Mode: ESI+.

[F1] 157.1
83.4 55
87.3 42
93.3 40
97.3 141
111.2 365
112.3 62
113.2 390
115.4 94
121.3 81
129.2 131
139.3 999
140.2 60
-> Tentative composition C7H13N2O2+. This spectrum alone may not be enough to confirm it. Observed at 388 s. Collision energy 35.

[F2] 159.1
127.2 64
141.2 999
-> Tentative composition C7H15N2O2+. This spectrum alone may not be enough to confirm it. Observed at 419 s. Collision energy 35.

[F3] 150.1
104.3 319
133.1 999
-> Tentative composition C5H12NO2S+. This spectrum alone may not be enough to confirm it. Observed at 436 s. Collision energy 35.

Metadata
Organism listed for the study: Spinacia oleracea
MS platform: LTQ-FT (Thermo Fisher Scientific)
This injection: organism: Spinacia oleracea; cultivar: Kurohaminstarland; tissue: leaf
Dataset: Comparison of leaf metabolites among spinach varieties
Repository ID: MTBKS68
